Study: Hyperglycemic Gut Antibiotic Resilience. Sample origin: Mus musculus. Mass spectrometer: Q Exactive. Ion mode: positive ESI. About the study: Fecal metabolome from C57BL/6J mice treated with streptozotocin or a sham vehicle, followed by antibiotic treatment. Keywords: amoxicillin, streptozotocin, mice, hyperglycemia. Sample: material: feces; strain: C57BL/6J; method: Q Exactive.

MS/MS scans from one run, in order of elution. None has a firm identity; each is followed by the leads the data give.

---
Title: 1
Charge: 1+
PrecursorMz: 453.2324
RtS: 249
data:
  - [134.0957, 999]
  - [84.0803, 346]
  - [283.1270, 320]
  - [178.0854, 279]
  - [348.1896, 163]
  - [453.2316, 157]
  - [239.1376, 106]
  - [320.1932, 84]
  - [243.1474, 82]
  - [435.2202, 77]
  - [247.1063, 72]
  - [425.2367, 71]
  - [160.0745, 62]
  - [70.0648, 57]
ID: Tentative composition C21H33N4O7+.

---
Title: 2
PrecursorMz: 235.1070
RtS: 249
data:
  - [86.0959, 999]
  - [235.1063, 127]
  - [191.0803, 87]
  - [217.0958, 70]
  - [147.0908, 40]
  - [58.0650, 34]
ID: Tentative composition C12H15N2O3+. The call may need more than this one scan.

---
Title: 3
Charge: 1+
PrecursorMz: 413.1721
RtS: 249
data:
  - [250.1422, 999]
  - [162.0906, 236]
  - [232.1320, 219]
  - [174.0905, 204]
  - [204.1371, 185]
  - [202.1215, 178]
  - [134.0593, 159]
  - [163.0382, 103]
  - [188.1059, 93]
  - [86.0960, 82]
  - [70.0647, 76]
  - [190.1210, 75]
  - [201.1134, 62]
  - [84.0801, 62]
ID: Likely formula C22H24N2O6 ([M+H]+, ion C22H25N2O6+). This scan alone may not settle the call.
Structure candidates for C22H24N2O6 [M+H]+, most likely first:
- Dicaffeoylputrescine, O=C(C=Cc1ccc(O)c(O)c1)NCCCCNC(=O)C=Cc1ccc(O)c(O)c1 (0.47)
- NCCCCN(C(=O)C=Cc1ccc(O)c(O)c1)C(=O)C=Cc1ccc(O)c(O)c1 (0.04)
- other (0.49)

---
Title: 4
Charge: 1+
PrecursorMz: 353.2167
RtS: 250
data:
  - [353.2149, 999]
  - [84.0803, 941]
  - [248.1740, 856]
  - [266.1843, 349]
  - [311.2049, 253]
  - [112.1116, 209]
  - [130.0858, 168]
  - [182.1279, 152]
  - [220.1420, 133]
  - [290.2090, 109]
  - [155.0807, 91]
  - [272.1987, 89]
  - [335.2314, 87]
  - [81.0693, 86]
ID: Mass differences fit C2H2O to 311.2049. Tentative composition C17H29N4O4+.

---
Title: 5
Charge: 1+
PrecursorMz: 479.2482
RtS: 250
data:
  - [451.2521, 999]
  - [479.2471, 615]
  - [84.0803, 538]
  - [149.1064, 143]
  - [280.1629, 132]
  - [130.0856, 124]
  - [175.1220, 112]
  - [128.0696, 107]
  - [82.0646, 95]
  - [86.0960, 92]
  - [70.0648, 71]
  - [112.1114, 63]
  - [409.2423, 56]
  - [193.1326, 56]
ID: Mass differences fit CO to 451.2521. Likely formula C21H36N4O7 ([M+Na]+, ion C21H36N4NaO7+). This ion alone may not settle the call.

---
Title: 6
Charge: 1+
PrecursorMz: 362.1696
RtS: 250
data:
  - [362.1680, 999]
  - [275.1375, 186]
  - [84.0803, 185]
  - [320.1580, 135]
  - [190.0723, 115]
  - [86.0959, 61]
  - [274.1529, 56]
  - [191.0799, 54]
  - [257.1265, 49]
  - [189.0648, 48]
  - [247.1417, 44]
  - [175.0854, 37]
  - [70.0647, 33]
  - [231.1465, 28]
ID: Mass differences fit C2H2O to 320.1580. Tentative composition C18H24N3O5+. This scan alone may not settle the call.

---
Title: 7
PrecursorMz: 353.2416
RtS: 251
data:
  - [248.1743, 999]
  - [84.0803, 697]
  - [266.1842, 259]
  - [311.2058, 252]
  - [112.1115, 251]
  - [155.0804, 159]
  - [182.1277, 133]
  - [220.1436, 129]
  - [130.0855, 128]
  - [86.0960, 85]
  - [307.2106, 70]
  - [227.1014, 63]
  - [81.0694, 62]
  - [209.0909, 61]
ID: Fragments with one fitting formula: 112.1115 C7H14N+, 86.0960 C5H12N+, 84.0803 C5H10N+, 81.0694 C6H9+. Commonly read as 84.0803 (lysine or pipecolate immonium), though other structures fit. Tentative formulas, best first: C19H33N2O4+, score 0.37.

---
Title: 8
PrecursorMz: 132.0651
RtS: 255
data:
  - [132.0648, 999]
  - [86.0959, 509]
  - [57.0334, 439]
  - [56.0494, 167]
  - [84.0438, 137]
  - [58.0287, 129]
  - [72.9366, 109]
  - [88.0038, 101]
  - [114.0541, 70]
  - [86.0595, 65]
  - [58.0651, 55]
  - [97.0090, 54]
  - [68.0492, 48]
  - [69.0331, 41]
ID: Mass differences fit H2O to 114.0541, CH2O2 to 86.0595, C2H2O3 to 58.0651, C2H5NO2 to 57.0334. Composition C5H10NO3+; not identified further. May be an in-source fragment.

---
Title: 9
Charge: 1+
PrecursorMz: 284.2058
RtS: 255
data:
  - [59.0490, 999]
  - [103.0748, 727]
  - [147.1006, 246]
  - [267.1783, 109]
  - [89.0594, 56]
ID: Mass differences fit NH3 to 267.1783. Likely 2,5,8,11,14,17-Hexaoxaoctadecane, COCCOCCOCCOCCOCCOC (C12H26O6, [M+NH4]+).
Structure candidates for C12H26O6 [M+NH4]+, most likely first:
- 2,5,8,11,14,17-Hexaoxaoctadecane, COCCOCCOCCOCCOCCOC (0.86)
- other (0.14)

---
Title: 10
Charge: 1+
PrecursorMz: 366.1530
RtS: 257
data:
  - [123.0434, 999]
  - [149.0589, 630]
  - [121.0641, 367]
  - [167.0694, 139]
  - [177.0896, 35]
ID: Likely formula C18H20O7 ([M+NH4]+, ion C18H24NO7+). This scan alone may not settle the call.

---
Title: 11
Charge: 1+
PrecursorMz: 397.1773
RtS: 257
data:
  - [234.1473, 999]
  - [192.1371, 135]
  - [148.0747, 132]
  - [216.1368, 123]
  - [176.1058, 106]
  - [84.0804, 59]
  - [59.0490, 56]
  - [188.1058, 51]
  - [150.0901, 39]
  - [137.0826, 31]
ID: Tentative composition C19H29N2O5S+.

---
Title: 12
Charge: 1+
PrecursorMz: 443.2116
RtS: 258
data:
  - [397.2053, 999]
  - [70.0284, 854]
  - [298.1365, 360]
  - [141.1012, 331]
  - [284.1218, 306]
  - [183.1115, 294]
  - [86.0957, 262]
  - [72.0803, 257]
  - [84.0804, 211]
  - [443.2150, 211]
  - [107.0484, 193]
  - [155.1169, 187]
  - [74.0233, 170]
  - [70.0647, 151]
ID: Mass differences fit CH2O2 to 397.2053. Likely formula C19H30N4O8 ([M+H]+, ion C19H31N4O8+).

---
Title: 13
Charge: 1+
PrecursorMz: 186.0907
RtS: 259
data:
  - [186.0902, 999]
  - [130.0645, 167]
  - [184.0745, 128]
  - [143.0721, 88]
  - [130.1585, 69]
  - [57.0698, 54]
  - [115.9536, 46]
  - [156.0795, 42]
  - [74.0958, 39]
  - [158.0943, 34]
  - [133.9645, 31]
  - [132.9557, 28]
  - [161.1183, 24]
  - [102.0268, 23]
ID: Mass differences fit CO to 158.0943, CH2O to 156.0795. Fragments with one fitting formula: 156.0795 C11H10N+, 130.0645 C9H8N+, 57.0698 C4H9+. Commonly read as 130.0645 (indole methylene), though other structures fit. Tentative formulas, best first: C12H12NO+, score 0.71.

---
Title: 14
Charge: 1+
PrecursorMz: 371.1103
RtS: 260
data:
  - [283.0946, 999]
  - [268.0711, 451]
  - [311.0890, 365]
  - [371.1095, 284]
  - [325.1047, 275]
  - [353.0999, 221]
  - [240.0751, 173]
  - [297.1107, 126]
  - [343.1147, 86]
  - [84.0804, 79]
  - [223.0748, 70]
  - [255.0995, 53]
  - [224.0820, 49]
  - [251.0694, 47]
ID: Likely formula C20H18O7 ([M+H]+, ion C20H19O7+).
Structure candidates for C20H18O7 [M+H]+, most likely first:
- COc1cc(-c2oc3c(OC)cc(CCC(=O)O)cc3c2C=O)ccc1O (in silico) (0.05)
- COc1cc(-c2oc3cc(OC)c(CCC(=O)O)cc3c2C=O)ccc1O (in silico) (0.05)
- other (0.90)

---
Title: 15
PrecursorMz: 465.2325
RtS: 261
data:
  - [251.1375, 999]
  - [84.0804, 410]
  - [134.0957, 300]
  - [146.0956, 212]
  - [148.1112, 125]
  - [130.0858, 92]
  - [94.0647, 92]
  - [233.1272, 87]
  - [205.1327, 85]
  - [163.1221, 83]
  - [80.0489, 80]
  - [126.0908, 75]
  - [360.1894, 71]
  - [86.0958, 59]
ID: Fragments with one fitting formula: 148.1112 C10H14N+, 146.0956 C10H12N+, 134.0957 C9H12N+, 94.0647 C6H8N+, 84.0804 C5H10N+. Commonly read as 84.0804 (lysine or pipecolate immonium), though other structures fit.

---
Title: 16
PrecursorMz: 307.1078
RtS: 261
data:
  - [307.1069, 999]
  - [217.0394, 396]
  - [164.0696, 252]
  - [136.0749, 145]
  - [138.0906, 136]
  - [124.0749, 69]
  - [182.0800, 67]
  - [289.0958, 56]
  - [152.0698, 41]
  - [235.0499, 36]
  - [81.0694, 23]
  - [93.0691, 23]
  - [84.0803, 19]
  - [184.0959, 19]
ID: Mass differences fit H2O to 289.0958. Fragments with one fitting formula: 93.0691 C7H9+, 81.0694 C6H9+. Tentative formulas, best first: C18H15N2O3+, score 0.81. Top candidate: [M+H]+ of C18H14N2O3.

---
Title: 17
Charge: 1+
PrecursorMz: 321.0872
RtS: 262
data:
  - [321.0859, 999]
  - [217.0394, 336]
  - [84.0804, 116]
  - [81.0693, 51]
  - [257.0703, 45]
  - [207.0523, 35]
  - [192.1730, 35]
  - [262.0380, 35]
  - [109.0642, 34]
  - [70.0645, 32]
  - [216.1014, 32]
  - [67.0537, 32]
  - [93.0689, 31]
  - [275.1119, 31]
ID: Mass differences fit CH2O2 + H2O to 257.0703. Fragments with one fitting formula: 93.0689 C7H9+, 84.0804 C5H10N+, 81.0693 C6H9+, 70.0645 C4H8N+, 67.0537 C5H7+. Commonly read as 84.0804 (lysine or pipecolate immonium), though other structures fit. Tentative formulas, best first: C15H14FN2O5+, score 0.63. Top candidate: [M+H]+ of C15H13FN2O5.

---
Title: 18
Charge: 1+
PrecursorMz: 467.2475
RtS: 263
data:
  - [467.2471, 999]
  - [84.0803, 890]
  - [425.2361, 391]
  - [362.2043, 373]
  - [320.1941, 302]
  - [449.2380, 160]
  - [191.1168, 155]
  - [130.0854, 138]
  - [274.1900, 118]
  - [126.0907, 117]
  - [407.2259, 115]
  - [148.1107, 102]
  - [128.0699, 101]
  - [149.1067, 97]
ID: Mass differences fit C2H2O to 425.2361. Tentative composition C22H35N4O7+. This scan alone may not settle the call.

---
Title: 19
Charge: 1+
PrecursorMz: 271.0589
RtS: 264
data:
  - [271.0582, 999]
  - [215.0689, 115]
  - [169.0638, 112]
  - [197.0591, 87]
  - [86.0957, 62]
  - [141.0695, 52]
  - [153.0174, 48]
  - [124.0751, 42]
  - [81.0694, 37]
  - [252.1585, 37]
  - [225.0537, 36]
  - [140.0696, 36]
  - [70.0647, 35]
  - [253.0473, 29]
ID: Mass differences fit H2O to 253.0473. Fragments with one fitting formula: 141.0695 C11H9+, 86.0957 C5H12N+, 81.0694 C6H9+, 70.0647 C4H8N+. Commonly read as 86.0957 (leucine or isoleucine immonium), 70.0647 (proline immonium), though other structures fit. Tentative formulas, best first: C9H12N4O4P+, score 0.10; C7H15N2O7S+, score 0.09.

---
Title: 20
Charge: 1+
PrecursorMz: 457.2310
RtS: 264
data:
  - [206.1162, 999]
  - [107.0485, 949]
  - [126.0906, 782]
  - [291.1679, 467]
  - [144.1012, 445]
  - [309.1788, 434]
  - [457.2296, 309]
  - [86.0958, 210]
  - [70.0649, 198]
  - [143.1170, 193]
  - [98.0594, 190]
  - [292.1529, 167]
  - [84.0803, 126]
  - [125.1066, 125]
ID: Fragments with one fitting formula: 125.1066 C7H13N2+, 86.0958 C5H12N+, 84.0803 C5H10N+, 70.0649 C4H8N+. Commonly read as 86.0958 (leucine or isoleucine immonium), 70.0649 (proline immonium), though other structures fit.

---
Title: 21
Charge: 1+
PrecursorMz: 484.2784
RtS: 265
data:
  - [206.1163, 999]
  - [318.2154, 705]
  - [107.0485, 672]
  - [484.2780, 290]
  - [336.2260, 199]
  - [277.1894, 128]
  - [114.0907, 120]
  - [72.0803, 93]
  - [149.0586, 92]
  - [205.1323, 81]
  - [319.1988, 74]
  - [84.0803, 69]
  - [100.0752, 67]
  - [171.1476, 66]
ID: [M+H]+ of C27H37N3O5; best candidate, uncertain: CC(=O)NCCCCN(CCCNC(=O)CCc1ccc(O)cc1)C(=O)CCc1ccc(O)cc1.
Structure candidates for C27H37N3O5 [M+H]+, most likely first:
- CC(=O)NCCCCN(CCCNC(=O)CCc1ccc(O)cc1)C(=O)CCc1ccc(O)cc1 (0.65)
- other (0.35)

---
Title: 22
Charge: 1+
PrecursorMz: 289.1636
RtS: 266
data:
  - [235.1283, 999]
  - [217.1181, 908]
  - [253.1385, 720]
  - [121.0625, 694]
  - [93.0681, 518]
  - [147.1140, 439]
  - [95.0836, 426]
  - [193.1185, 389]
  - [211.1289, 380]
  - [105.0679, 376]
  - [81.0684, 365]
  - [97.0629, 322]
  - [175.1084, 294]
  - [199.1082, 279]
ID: Tentative composition C14H25O6+. This ion alone may not settle the call. Some main peaks are unassigned, so the spectrum may be mixed.

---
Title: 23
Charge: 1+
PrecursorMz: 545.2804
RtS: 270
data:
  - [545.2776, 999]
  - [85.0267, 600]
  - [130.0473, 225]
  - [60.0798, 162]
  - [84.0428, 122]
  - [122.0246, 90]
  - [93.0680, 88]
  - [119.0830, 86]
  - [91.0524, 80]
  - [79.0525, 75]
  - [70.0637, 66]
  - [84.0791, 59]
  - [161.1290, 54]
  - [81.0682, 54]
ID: Fragments with one fitting formula: 70.0637 C4H8N+, 60.0798 C3H10N+.

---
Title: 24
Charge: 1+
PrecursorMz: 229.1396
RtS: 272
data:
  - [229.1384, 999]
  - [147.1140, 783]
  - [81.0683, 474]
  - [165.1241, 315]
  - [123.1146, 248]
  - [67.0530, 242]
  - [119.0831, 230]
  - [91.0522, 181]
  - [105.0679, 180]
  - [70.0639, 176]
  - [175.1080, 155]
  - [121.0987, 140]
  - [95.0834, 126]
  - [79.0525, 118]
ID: Fragments with one fitting formula: 70.0639 C4H8N+. Commonly read as 70.0639 (proline immonium), though other structures fit.

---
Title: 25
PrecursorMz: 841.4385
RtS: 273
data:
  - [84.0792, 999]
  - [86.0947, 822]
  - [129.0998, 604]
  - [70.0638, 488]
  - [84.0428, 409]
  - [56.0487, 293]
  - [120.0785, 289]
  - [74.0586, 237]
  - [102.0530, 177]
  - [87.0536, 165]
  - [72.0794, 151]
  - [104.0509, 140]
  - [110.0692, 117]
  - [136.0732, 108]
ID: Fragments with one fitting formula: 74.0586 C3H8NO+, 72.0794 C4H10N+, 70.0638 C4H8N+, 56.0487 C3H6N+. Commonly read as 70.0638 (proline immonium), though other structures fit.

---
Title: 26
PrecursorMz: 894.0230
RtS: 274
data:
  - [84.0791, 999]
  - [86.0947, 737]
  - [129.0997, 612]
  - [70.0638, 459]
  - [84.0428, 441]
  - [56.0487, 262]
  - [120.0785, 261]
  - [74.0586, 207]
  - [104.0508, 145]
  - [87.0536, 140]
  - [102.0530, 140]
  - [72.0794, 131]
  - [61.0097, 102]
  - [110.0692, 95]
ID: Fragments with one fitting formula: 74.0586 C3H8NO+, 72.0794 C4H10N+, 70.0638 C4H8N+, 56.0487 C3H6N+. Commonly read as 70.0638 (proline immonium), though other structures fit.

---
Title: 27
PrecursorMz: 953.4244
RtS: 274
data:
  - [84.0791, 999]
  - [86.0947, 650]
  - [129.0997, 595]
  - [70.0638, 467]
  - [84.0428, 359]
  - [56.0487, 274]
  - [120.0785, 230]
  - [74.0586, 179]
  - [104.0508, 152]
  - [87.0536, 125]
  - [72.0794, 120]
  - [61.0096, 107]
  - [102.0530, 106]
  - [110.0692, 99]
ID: Fragments with one fitting formula: 74.0586 C3H8NO+, 72.0794 C4H10N+, 70.0638 C4H8N+, 56.0487 C3H6N+. Commonly read as 70.0638 (proline immonium), though other structures fit.

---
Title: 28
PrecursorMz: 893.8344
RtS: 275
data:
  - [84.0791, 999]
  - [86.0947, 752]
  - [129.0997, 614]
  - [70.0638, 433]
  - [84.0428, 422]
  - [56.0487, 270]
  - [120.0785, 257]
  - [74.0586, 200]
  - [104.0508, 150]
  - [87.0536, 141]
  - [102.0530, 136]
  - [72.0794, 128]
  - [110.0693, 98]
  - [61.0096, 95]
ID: Fragments with one fitting formula: 74.0586 C3H8NO+, 72.0794 C4H10N+, 70.0638 C4H8N+, 56.0487 C3H6N+. Commonly read as 70.0638 (proline immonium), though other structures fit.

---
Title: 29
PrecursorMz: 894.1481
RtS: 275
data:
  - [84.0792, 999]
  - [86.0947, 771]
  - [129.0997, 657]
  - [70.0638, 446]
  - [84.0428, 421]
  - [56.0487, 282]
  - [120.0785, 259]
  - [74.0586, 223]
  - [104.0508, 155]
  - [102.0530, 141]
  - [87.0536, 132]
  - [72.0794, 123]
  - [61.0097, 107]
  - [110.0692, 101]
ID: Fragments with one fitting formula: 74.0586 C3H8NO+, 72.0794 C4H10N+, 70.0638 C4H8N+, 56.0487 C3H6N+. Commonly read as 70.0638 (proline immonium), though other structures fit.
